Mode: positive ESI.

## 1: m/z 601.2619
159.119 / 3, 167.079 / 2, 168.072 / 4, 201.126 / 5 [C12H18NaO+], 203.070 / 4, 205.141 / 2, 209.069 / 2, 217.051 / 3 [C12H9O4+], 221.080 / 18, 222.086 / 5, 239.218 / 3, 245.122 / 3, 248.102 / 2, 259.111 / 3, 260.135 / 3, 277.093 / 3, 294.086 / 3, 303.125 / 4 [C17H19O5+], 321.128 / 75, 322.135 / 13, 347.179 / 2, 365.199 / 4 [C20H29O6+], 395.229 / 2, 405.092 / 3, 557.282 / 2, 558.263 / 4, 568.283 / 2, 601.262 / 100 [C30H42NaO11+ (precursor)]
Interpretation: Ion formula probably C30H42NaO11+. RT = 4.4 min

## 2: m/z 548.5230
101.078 / 7, 124.131 / 6, 125.137 / 8, 133.091 / 14, 134.092 / 9, 151.100 / 8, 161.062 / 6, 177.120 / 16, 179.125 / 6, 195.123 / 100 [C8H19O5+], 196.126 / 23, 207.110 / 6, 215.147 / 6, 228.243 / 8, 267.269 / 36 [C18H35O+], 284.342 / 8, 296.329 / 18, 297.338 / 7, 298.346 / 10, 299.351 / 6, 326.375 / 10, 334.832 / 6, 356.390 / 6 [C23H50NO+], 378.279 / 6, 508.545 / 6, 509.386 / 6, 534.588 / 9, 545.400 / 6
Interpretation: Ion formula probably C32H70NO5+. This scan alone may not settle the call. RT = 9.7 min.
Structure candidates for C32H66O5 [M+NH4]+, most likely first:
  0.12 CCCCCCCCCCCCCCCCCCCCCCCCOCCOCCOCCOCCO (in silico)
  0.88 something else

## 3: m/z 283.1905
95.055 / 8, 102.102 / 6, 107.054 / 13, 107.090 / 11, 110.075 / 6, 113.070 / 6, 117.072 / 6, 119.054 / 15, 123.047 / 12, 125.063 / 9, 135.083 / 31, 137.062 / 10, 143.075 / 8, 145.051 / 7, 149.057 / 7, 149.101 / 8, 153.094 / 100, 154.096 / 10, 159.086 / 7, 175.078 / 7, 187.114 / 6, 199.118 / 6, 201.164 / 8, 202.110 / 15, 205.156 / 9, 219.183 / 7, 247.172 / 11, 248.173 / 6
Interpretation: The ion is C16H27O4+. Much of the strong signal is not assigned to this ion. RT = 4.4 min

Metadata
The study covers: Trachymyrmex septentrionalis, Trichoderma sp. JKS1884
Mass spectrometer: maXis
Study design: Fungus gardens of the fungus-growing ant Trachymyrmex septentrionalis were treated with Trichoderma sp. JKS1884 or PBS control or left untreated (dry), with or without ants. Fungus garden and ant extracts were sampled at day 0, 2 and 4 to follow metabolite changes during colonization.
Extract: dichloromethane:methanol 2:1
Time: day 4
Material: fungus garden
Treatment: PBS control
Data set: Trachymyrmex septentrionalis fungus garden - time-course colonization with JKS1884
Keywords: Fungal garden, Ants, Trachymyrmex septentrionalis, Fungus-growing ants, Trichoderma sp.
